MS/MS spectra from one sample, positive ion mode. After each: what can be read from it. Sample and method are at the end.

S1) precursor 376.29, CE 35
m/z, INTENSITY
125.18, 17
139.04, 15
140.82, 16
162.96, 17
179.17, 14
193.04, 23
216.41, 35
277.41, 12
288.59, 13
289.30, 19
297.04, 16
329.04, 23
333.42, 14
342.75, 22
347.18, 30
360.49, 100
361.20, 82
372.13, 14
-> Ion formula probably C20H42NO3S+. The call may need more than this one scan. Eluted at 80.5 min.

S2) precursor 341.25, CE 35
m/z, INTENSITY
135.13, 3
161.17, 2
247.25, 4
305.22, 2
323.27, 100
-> Ion formula probably C23H33O2+. The call may need more than this one scan. Eluted at 80.6 min.

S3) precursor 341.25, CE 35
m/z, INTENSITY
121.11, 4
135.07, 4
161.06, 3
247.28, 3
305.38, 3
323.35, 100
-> Ion formula probably C23H33O2+. The call may need more than this one scan. Eluted at 80.7 min.

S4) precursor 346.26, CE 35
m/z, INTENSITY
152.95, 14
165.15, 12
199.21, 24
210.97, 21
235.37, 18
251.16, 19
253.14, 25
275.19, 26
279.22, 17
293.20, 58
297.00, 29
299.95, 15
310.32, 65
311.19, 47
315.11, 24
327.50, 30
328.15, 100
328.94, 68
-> Ion formula probably C18H36NO5+. The call may need more than this one scan. Eluted at 80.8 min.

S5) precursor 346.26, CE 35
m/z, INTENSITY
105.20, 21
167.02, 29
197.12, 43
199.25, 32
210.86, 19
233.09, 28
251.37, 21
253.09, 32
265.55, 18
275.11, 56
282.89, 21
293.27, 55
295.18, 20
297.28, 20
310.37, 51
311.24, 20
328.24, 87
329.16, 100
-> Ion formula probably C18H36NO5+. The call may need more than this one scan. Eluted at 80.8 min.

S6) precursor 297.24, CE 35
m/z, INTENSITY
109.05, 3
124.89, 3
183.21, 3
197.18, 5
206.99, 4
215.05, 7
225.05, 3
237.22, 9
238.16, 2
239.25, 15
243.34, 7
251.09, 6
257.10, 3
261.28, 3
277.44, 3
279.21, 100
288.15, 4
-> Ion formula probably C18H33O3+. The call may need more than this one scan. Eluted at 80.9 min.

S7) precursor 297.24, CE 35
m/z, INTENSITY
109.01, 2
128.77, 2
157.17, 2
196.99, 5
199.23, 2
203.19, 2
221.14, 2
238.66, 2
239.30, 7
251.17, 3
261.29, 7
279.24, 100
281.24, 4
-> Ion formula probably C18H33O3+. The call may need more than this one scan. Eluted at 80.9 min.

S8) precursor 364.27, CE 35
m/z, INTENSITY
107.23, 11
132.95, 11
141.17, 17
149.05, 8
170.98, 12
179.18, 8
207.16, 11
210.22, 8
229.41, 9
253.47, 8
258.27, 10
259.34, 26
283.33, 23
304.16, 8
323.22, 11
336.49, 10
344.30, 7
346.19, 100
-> Ion formula probably C18H38NO6+. The call may need more than this one scan. Eluted at 81.0 min.

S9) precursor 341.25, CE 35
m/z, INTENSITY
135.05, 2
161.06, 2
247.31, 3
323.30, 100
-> Ion formula probably C23H33O2+. The call may need more than this one scan. Eluted at 81.1 min.

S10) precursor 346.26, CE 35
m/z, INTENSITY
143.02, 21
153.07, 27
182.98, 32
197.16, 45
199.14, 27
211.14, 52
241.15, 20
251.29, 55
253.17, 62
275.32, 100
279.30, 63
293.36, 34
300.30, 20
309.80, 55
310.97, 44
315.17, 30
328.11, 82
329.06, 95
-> Ion formula probably C18H36NO5+. The call may need more than this one scan. Eluted at 81.1 min.

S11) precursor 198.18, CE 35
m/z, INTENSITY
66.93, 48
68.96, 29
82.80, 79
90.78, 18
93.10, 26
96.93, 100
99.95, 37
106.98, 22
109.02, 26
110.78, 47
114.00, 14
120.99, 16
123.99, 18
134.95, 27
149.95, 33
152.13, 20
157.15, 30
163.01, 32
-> Ion formula probably C12H24NO+. The call may need more than this one scan. Eluted at 81.2 min.

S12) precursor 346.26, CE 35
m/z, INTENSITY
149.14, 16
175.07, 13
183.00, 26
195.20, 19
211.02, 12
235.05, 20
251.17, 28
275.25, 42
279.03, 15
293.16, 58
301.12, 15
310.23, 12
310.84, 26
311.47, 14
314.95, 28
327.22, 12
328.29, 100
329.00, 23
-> Ion formula probably C18H36NO5+. The call may need more than this one scan. Eluted at 81.2 min.

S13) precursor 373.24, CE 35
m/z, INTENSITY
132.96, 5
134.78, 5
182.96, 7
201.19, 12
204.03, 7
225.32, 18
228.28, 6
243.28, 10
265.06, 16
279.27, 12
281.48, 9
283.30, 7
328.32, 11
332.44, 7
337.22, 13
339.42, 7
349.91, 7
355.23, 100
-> Ion formula probably C23H33O4+. The call may need more than this one scan. Eluted at 81.3 min.

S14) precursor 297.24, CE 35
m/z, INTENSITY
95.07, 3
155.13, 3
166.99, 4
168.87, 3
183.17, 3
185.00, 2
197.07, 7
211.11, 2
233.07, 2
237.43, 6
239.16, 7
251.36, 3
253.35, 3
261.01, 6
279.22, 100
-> Ion formula probably C18H33O3+. The call may need more than this one scan. Eluted at 81.3 min.

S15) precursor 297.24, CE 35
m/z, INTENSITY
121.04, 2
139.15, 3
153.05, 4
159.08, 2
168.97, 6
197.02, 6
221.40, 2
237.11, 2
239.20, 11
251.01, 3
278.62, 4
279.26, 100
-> Ion formula probably C18H33O3+. A better scan would help confirm this. Eluted at 81.4 min.

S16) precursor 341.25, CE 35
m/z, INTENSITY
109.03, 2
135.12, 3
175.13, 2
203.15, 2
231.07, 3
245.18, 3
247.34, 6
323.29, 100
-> Ion formula probably C23H33O2+. The call may need more than this one scan. Eluted at 81.4 min.

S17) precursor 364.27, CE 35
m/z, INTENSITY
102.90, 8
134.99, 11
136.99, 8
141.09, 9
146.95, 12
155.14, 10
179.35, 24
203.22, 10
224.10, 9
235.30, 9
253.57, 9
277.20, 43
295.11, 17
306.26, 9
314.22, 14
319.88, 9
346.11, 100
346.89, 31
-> Ion formula probably C18H38NO6+. The call may need more than this one scan. Eluted at 81.5 min.

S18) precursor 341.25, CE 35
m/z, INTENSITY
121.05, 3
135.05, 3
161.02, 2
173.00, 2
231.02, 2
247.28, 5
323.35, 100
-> Ion formula probably C23H33O2+. The call may need more than this one scan. Eluted at 81.5 min.

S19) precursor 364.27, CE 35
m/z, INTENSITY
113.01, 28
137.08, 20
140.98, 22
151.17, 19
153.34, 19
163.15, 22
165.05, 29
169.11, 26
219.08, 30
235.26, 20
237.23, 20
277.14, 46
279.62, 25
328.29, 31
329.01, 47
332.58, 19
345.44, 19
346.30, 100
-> Ion formula probably C18H38NO6+. The call may need more than this one scan. Eluted at 81.5 min.

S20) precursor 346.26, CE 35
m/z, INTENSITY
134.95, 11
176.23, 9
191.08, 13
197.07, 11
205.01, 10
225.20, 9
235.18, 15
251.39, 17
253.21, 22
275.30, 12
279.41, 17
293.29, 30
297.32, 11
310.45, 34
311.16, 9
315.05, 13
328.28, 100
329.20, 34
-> Ion formula probably C18H36NO5+. The call may need more than this one scan. Eluted at 81.6 min.

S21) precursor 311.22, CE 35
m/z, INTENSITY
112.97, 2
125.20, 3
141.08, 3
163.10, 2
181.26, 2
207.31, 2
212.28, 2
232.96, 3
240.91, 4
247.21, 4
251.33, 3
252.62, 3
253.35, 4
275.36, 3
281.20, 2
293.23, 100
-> Ion formula probably C18H31O4+. The call may need more than this one scan. Eluted at 81.6 min.

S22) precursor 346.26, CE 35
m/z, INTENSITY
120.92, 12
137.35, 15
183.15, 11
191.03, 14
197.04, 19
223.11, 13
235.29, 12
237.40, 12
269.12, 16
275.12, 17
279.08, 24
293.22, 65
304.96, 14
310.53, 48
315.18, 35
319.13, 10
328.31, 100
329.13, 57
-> Ion formula probably C18H36NO5+. The call may need more than this one scan. Eluted at 81.6 min.

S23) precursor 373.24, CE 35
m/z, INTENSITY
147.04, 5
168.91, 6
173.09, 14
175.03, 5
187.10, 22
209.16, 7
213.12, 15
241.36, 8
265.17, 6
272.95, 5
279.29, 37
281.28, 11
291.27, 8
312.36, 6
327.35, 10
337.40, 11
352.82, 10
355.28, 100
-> Ion formula probably C23H33O4+. The call may need more than this one scan. Eluted at 81.7 min.

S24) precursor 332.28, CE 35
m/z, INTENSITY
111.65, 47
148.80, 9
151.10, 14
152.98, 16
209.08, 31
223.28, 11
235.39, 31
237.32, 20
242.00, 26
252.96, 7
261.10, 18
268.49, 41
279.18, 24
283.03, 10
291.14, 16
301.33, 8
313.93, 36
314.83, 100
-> Ion formula probably C18H38NO4+. The call may need more than this one scan. Eluted at 81.7 min.

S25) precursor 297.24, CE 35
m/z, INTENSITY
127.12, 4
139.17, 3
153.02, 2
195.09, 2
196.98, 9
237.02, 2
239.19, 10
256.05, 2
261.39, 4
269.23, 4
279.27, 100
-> Ion formula probably C18H33O3+. A better scan would help confirm this. Eluted at 81.7 min.

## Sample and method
Acquired on: LTQ-FT (Thermo Fisher Scientific)
Sample metadata: a blank or control run
Project: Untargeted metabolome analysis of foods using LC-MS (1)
